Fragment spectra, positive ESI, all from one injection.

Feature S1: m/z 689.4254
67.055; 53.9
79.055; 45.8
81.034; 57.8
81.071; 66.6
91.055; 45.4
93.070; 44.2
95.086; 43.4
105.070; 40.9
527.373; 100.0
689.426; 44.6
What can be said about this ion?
Losses from the precursor: C6H10O5 to 527.373. Fragments with one fitting formula: 105.070 C8H9+, 95.086 C7H11+. CE 27.5.

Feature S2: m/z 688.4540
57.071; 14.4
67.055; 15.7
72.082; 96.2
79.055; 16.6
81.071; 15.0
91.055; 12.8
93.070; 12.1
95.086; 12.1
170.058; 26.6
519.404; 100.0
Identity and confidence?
Not annotated. CE 27.5.

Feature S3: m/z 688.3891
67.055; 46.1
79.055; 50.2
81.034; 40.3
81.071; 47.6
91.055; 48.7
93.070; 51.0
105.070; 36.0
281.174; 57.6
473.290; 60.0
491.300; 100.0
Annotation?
Likely formula C34H54O13 ([M+NH4]+, ion C34H58NO13+). CE 27.5.
Peaks:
  67.055 C5H7+
  79.055 C6H7+
  81.034 C5H5O+
  81.071 C6H9+
  91.055 C7H7+
  93.070 C7H9+
  105.070 C8H9+
  281.174 C16H25O4+
  491.300 C28H43O7+

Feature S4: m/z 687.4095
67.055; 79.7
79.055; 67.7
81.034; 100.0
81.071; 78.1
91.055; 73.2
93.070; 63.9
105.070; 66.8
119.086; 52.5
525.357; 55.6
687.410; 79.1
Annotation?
Losses from the precursor: C6H10O5 to 525.357. Fragments with one fitting formula: 119.086 C9H11+, 105.070 C8H9+. CE 27.5.

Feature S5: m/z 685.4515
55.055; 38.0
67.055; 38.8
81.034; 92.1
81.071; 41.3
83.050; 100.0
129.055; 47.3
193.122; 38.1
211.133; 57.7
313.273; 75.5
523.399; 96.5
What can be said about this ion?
Best ion formula, uncertain: C37H65O11+. CE 27.5.
Peaks:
  55.055 C4H7+
  67.055 C5H7+
  81.034 C5H5O+
  81.071 C6H9+
  83.050 C5H7O+
  129.055 C6H9O3+
  193.122 C12H17O2+
  211.133 C12H19O3+
  313.273 C19H37O3+
  523.399 C31H55O6+

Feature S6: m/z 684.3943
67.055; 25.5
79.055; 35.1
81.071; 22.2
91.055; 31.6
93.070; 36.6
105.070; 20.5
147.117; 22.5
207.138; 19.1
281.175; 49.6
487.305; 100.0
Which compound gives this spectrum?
Likely formula C35H54O12 ([M+NH4]+, ion C35H58NO12+). CE 27.5.
Peaks:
  67.055 C5H7+
  79.055 C6H7+
  81.071 C6H9+
  91.055 C7H7+
  93.070 C7H9+
  105.070 C8H9+
  147.117 C11H15+
  207.138 C13H19O2+
  281.175 C16H25O4+
  487.305 C29H43O6+

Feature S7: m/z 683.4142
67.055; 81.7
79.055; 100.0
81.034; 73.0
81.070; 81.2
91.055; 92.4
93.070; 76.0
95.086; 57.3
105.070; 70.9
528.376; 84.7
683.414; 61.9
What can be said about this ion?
Fragments with one fitting formula: 105.070 C8H9+, 95.086 C7H11+, 93.070 C7H9+. CE 27.5.

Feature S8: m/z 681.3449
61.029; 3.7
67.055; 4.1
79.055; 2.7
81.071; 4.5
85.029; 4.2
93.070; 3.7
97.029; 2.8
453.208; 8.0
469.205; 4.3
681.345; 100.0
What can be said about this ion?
Likely formula C33H54O13 ([M+Na]+, ion C33H54NaO13+). CE 27.5.
Peaks:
  61.029 C2H5O2+
  67.055 C5H7+
  79.055 C6H7+
  81.071 C6H9+
  85.029 C4H5O2+
  93.070 C7H9+
  97.029 C5H5O2+
  453.208 C21H34NaO9+
  469.205 C21H34NaO10+
  681.345 precursor

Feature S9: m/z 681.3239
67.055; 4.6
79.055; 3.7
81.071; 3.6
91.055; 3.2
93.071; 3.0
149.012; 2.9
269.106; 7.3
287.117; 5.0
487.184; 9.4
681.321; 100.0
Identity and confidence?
Unassigned. CE 27.5.

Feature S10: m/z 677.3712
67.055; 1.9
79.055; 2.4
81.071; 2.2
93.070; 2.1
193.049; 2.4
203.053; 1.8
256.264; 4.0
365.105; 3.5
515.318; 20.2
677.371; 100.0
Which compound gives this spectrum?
Losses from the precursor: C6H10O5 to 515.318. CE 27.5.

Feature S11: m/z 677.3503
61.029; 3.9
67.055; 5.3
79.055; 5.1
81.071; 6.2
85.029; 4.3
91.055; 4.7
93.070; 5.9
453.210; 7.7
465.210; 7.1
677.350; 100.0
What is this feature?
Best ion formula, uncertain: C34H54NaO12+. CE 27.5.
Peaks:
  61.029 C2H5O2+
  67.055 C5H7+
  79.055 C6H7+
  81.071 C6H9+
  85.029 C4H5O2+
  91.055 C7H7+
  93.070 C7H9+
  453.210 C21H34NaO9+
  465.210 C22H34NaO9+
  677.350 precursor

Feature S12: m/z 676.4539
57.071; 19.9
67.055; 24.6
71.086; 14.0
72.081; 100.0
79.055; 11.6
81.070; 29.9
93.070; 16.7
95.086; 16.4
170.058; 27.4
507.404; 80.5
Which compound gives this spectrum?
Fragments with one fitting formula: 95.086 C7H11+, 93.070 C7H9+. CE 27.5.

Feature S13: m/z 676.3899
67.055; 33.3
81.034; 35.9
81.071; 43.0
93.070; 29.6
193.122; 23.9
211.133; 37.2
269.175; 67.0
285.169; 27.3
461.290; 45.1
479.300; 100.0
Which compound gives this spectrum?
Likely formula C33H54O13 ([M+NH4]+, ion C33H58NO13+). CE 27.5.
Peaks:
  67.055 C5H7+
  81.034 C5H5O+
  81.071 C6H9+
  93.070 C7H9+
  193.122 C12H17O2+
  211.133 C12H19O3+
  269.175 C15H25O4+
  285.169 C15H25O5+
  479.300 C27H43O7+

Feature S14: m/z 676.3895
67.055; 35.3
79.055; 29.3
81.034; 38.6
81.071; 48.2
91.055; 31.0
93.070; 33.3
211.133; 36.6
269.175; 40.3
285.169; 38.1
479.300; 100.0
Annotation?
Likely formula C33H54O13 ([M+NH4]+, ion C33H58NO13+). CE 27.5.
Peaks:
  67.055 C5H7+
  79.055 C6H7+
  81.034 C5H5O+
  81.071 C6H9+
  91.055 C7H7+
  93.070 C7H9+
  211.133 C12H19O3+
  269.175 C15H25O4+
  285.169 C15H25O5+
  479.300 C27H43O7+

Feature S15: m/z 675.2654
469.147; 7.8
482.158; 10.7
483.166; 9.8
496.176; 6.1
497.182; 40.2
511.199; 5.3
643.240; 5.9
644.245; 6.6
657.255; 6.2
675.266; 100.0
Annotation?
Losses from the precursor: H2O to 657.255, CH4O to 643.240. CE 27.5.

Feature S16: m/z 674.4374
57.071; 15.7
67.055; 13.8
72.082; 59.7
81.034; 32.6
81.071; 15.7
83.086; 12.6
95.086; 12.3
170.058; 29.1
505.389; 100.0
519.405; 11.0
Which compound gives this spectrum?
No confident match or formula. CE 27.5.

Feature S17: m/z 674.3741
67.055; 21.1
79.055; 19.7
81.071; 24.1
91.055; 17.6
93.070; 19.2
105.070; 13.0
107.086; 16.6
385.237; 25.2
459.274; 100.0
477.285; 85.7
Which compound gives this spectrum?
Likely formula C33H52O13 ([M+NH4]+, ion C33H56NO13+). CE 27.5.
Peaks:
  67.055 C5H7+
  79.055 C6H7+
  81.071 C6H9+
  91.055 C7H7+
  93.070 C7H9+
  105.070 C8H9+
  107.086 C8H11+
  477.285 C27H41O7+

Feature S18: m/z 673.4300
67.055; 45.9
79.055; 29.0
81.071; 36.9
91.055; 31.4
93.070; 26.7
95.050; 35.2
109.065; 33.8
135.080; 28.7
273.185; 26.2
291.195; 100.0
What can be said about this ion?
Best ion formula, uncertain: C39H61O9+. CE 27.5.
Peaks:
  67.055 C5H7+
  79.055 C6H7+
  81.071 C6H9+
  91.055 C7H7+
  93.070 C7H9+
  95.050 C6H7O+
  109.065 C7H9O+
  135.080 C9H11O+
  273.185 C18H25O2+
  291.195 C18H27O3+

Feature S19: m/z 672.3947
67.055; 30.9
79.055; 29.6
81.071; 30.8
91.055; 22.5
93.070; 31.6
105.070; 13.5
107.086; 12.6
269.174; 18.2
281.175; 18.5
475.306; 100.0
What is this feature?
Likely formula C34H54O12 ([M+NH4]+, ion C34H58NO12+). CE 27.5.
Peaks:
  67.055 C5H7+
  79.055 C6H7+
  81.071 C6H9+
  91.055 C7H7+
  93.070 C7H9+
  105.070 C8H9+
  107.086 C8H11+
  269.174 C15H25O4+
  281.175 C16H25O4+
  475.306 C28H43O6+

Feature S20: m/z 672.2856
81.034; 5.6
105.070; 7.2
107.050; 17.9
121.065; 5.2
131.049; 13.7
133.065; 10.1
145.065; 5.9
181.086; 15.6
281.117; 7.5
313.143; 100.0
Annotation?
Best ion formula, uncertain: C31H46NO15+. CE 27.5.
Peaks:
  81.034 C5H5O+
  105.070 C8H9+
  107.050 C7H7O+
  121.065 C8H9O+
  131.049 C9H7O+
  133.065 C9H9O+
  145.065 C10H9O+
  181.086 C10H13O3+
  281.117 C18H17O3+
  313.143 C19H21O4+

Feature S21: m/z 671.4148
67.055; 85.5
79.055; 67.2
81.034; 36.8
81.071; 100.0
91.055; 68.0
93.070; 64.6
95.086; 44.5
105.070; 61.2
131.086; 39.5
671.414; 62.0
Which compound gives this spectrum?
Fragments with one fitting formula: 131.086 C10H11+, 105.070 C8H9+. CE 27.5.

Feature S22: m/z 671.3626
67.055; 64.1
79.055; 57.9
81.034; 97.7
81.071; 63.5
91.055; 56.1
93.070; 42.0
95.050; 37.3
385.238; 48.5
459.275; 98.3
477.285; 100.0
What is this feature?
Likely formula C34H54O13 ([M+H]+, ion C34H55O13+). CE 27.5.
Peaks:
  67.055 C5H7+
  79.055 C6H7+
  81.034 C5H5O+
  81.071 C6H9+
  91.055 C7H7+
  93.070 C7H9+
  95.050 C6H7O+
  385.238 C24H33O4+
  459.275 C27H39O6+
  477.285 C27H41O7+

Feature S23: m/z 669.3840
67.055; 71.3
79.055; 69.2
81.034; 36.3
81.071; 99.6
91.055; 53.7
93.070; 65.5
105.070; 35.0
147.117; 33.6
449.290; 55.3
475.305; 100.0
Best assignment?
Best ion formula, uncertain: C35H57O12+. CE 27.5.
Peaks:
  67.055 C5H7+
  79.055 C6H7+
  81.034 C5H5O+
  81.071 C6H9+
  91.055 C7H7+
  93.070 C7H9+
  105.070 C8H9+
  147.117 C11H15+
  449.290 C26H41O6+
  475.305 C28H43O6+

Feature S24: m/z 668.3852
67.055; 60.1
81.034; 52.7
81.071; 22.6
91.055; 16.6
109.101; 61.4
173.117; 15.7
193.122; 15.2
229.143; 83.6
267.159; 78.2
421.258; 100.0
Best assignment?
Likely formula C31H54O14 ([M+NH4]+, ion C31H58NO14+). CE 27.5.
Peaks:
  67.055 C5H7+
  81.034 C5H5O+
  81.071 C6H9+
  91.055 C7H7+
  109.101 C8H13+
  173.117 C9H17O3+
  193.122 C12H17O2+
  229.143 C12H21O4+
  267.159 C15H23O4+

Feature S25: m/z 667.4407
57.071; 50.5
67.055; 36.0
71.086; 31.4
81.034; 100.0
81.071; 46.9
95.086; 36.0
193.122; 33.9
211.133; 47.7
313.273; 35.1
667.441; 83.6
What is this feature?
Fragments with one fitting formula: 95.086 C7H11+. CE 27.5.

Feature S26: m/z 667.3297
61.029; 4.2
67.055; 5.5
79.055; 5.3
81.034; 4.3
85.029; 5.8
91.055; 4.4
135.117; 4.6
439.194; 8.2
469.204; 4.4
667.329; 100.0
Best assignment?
Best ion formula, uncertain: C32H52NaO13+. CE 27.5.
Peaks:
  61.029 C2H5O2+
  67.055 C5H7+
  79.055 C6H7+
  81.034 C5H5O+
  85.029 C4H5O2+
  91.055 C7H7+
  135.117 C10H15+
  439.194 C20H32NaO9+
  469.204 C21H34NaO10+
  667.329 precursor

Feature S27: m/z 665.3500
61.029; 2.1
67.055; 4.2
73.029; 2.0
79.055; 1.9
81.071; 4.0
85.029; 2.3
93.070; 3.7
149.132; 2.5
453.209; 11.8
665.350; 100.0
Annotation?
Likely formula C33H54O12 ([M+Na]+, ion C33H54NaO12+). CE 27.5.
Peaks:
  61.029 C2H5O2+
  67.055 C5H7+
  73.029 C3H5O2+
  79.055 C6H7+
  81.071 C6H9+
  85.029 C4H5O2+
  93.070 C7H9+
  149.132 C11H17+
  453.209 C21H34NaO9+
  665.350 precursor

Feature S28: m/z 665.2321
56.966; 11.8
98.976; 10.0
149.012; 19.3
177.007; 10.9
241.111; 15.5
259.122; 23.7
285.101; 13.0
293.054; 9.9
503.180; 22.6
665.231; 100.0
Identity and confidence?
Losses from the precursor: C6H10O5 to 503.180. CE 27.5.

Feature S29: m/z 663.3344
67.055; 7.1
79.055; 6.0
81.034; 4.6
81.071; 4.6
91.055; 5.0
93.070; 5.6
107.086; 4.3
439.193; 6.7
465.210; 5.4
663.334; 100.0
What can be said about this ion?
Likely formula C33H52O12 ([M+Na]+, ion C33H52NaO12+). CE 27.5.
Peaks:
  67.055 C5H7+
  79.055 C6H7+
  81.034 C5H5O+
  81.071 C6H9+
  91.055 C7H7+
  93.070 C7H9+
  107.086 C8H11+
  439.193 C20H32NaO9+
  465.210 C22H34NaO9+
  663.334 precursor

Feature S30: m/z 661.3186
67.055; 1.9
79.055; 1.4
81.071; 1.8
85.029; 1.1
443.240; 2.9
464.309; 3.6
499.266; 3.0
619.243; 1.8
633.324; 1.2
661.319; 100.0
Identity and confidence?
Best ion formula, uncertain: C33H50NaO12+. CE 27.5.
Peaks:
  67.055 C5H7+
  79.055 C6H7+
  81.071 C6H9+
  85.029 C4H5O2+
  443.240 C24H36NaO6+
  499.266 C27H40NaO7+
  633.324 C32H50NaO11+
  661.319 precursor

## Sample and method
Organism listed for the study: Cheniella glauca
Acquired on: Q Exactive
Study: Reference metabolome of Cheniella glauca, several tissues, redundant spectra removed
